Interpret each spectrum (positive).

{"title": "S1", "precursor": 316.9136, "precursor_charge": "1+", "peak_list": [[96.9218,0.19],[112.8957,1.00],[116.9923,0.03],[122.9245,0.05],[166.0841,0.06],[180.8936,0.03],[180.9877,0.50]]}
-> Likely inorganic or metal-containing ion. RT = 0.3 min

{"title": "S2", "precursor": 241.1293, "precursor_charge": "1+", "peak_list": [[55.0547,0.07,"C4H7+ (loss of C6H10N4O3)"],[70.0654,0.12,"C4H8N+ (loss of C6H9N3O3)"],[81.0336,0.06,"C5H5O+ (loss of C5H12N4O2)"],[84.0808,0.11,"C5H10N+ (loss of C5H7N3O3)"],[87.0441,0.08,"C4H7O2+ (loss of C6H10N4O)"],[89.0598,0.81,"C4H9O2+ (loss of C6H8N4O)"],[90.0632,0.08],[98.0965,0.06,"C6H12N+ (loss of C4H5N3O3)"],[101.0598,0.17,"C5H9O2+ (loss of C5H8N4O)"],[103.0390,0.14,"C4H7O3+ (loss of C6H10N4)"],[107.0702,0.09,"C4H11O3+ (loss of C6H6N4)"],[109.0761,0.38,"C6H9N2+ (loss of C4H8N2O3)"],[110.0600,0.06,"C6H8NO+ (loss of C4H9N3O2)"],[111.0442,0.07,"C6H7O2+ (loss of C4H10N4O)"],[122.0601,0.07,"C7H8NO+ (loss of C3H9N3O2)"],[126.1025,0.16,"C6H12N3+ (loss of C4H5NO3)"],[133.0859,0.42],[140.0707,0.12,"C7H10NO2+ (loss of C3H7N3O)"],[141.1022,0.13,"C7H13N2O+ (loss of C3H4N2O2)"],[151.0969,0.07,"C7H11N4+ (loss of C3H6O3)"],[152.0320,0.25,"C5H4N4O2+•"],[153.0658,0.09,"C7H9N2O2+ (loss of C3H8N2O)"],[170.0925,0.30,"C7H12N3O2+ (loss of C3H5NO)"],[178.0991,0.11],[194.0806,0.07],[195.1231,1.00,"C9H15N4O+ (loss of CH2O2)"],[196.1086,0.07,"C9H14N3O2+ (loss of CH3NO)"],[196.1246,0.19],[205.0975,0.06],[205.1338,0.07],[222.0768,0.08],[222.1121,0.12,"C10H14N4O2+•"],[223.1078,0.14],[223.1438,0.30],[224.1034,0.12,"C10H14N3O3+ (loss of NH3)"],[241.1282,0.80,"C10H17N4O3+ precursor"]]}
-> [M+H]+ of C10H16N4O3; best candidate, uncertain: Anserine, Cn1cncc1CC(NC(=O)CCN)C(=O)O. RT = 0.5 min.
Possible structures for C10H16N4O3 [M+H]+ (probability): Anserine, Cn1cncc1CC(NC(=O)CCN)C(=O)O 0.58 | Balenine, Cn1cnc(CC(NC(=O)CCN)C(=O)O)c1 0.12 | other 0.30

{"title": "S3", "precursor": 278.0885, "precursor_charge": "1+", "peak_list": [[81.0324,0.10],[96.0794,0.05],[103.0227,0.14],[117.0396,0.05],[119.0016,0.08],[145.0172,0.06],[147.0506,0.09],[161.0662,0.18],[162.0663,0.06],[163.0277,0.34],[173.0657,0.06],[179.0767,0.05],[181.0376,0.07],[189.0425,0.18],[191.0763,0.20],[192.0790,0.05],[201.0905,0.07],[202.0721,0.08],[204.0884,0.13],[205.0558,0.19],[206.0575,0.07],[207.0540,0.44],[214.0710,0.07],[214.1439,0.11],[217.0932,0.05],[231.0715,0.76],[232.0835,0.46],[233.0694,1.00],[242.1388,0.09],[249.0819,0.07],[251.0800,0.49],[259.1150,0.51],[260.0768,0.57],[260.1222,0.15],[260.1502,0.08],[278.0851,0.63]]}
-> Losses from the precursor: CH2O2 to 232.0835, C2H2O3 to 204.0884. RT = 0.5 min

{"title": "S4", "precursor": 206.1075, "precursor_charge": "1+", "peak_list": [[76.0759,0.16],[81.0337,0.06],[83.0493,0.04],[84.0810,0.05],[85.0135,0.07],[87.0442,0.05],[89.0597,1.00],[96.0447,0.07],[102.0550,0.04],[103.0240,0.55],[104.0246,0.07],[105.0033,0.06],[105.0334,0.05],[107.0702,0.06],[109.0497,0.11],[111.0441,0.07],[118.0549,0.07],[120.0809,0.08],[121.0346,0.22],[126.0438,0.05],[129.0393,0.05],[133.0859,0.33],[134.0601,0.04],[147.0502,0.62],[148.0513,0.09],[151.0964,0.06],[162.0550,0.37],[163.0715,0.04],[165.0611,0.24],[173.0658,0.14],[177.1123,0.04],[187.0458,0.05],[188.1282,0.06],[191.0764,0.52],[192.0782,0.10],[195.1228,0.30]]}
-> Small ions: 76.0759 C3H10NO+. RT = 0.5 min

{"title": "S5", "precursor": 312.1651, "precursor_charge": "1+", "peak_list": [[55.0548,0.57,"C4H7+"],[57.0704,0.74,"C4H9+"],[67.0546,0.41,"C5H7+"],[69.0702,1.00,"C5H9+"],[70.0655,0.65],[71.0858,0.55,"C5H11+"],[81.0337,0.35,"C5H5O+"],[81.0701,0.86,"C6H9+"],[83.0493,0.40,"C5H7O+"],[83.0857,0.96,"C6H11+"],[84.0810,0.41],[85.1012,0.34,"C6H13+"],[88.0758,0.32],[89.0597,0.48,"C4H9O2+"],[93.0697,0.47,"C7H9+"],[95.0857,0.80,"C7H11+"],[97.0649,0.32,"C6H9O+"],[97.1013,0.78,"C7H13+"],[101.0597,0.32,"C5H9O2+"],[107.0854,0.50,"C8H11+"],[109.1014,0.36,"C8H13+"],[111.0441,0.54,"C6H7O2+"],[111.1169,0.39,"C8H15+"],[116.0707,0.47],[121.1011,0.86,"C9H13+ (loss of C3H13NO8)"],[135.1167,0.83,"C10H15+ (loss of C2H11NO8)"],[149.1324,0.52,"C11H17+ (loss of CH9NO8)"],[163.1485,0.31],[188.0918,0.32],[189.0071,0.32],[231.0179,0.34],[247.2420,0.80],[265.2524,0.52],[288.9282,0.73],[294.1368,0.36],[294.9180,0.41]]}
-> Tentative composition C12H26NO8+. This spectrum alone may not be enough to confirm it. RT = 0.6 min

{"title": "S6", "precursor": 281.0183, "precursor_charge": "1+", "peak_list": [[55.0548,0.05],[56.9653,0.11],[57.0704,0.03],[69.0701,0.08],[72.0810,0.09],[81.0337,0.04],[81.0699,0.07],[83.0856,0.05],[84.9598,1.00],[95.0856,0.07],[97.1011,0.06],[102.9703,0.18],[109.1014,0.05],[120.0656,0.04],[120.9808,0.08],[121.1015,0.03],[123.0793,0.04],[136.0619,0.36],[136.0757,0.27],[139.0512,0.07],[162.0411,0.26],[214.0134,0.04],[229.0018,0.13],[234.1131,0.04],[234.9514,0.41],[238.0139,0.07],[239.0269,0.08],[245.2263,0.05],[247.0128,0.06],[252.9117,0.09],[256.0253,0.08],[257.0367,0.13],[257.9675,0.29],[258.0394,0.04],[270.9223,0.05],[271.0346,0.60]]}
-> Small ions: 72.0810 C4H10N+, 69.0701 C5H9+, 55.0548 C4H7+. RT = 0.8 min

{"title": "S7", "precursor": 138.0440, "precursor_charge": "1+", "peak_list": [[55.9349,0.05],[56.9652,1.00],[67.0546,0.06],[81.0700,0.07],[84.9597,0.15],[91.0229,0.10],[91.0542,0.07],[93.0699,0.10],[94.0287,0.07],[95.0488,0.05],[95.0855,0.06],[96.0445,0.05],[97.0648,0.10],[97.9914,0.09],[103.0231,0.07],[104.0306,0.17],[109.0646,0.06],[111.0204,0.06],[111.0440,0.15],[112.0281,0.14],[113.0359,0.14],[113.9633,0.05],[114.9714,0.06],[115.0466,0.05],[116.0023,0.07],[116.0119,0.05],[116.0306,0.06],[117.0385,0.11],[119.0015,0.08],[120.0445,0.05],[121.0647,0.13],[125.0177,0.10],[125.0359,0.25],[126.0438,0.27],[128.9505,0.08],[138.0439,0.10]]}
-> Small ions: 96.0445 C5H6NO+, 94.0287 C5H4NO+. RT = 1.0 min

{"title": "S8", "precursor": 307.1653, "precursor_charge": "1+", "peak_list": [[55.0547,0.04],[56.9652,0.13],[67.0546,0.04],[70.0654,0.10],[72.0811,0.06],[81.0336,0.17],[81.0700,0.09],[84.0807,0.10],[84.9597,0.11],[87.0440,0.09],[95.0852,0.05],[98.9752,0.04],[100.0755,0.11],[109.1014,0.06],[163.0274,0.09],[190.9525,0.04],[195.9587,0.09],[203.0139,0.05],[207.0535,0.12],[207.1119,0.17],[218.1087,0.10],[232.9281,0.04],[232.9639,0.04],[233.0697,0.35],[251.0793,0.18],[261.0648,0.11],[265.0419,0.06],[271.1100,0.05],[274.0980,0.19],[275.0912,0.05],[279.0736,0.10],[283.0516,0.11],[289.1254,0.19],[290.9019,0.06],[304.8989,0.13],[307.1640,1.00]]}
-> Tentative composition C16H23N2O4+. This spectrum alone may not be enough to confirm it. RT = 1.1 min

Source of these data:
Organism: Homo sapiens
Mass spectrometer: Q Exactive
Study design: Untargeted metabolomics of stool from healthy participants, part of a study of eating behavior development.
Clinical group: healthy
Material: stool
Method: C18 RP-UHPLC, Q Exactive, positive mode
Extract: ethanol-water (9:1)
Project: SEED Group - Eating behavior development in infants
Tags: Metabolomics
MassIVE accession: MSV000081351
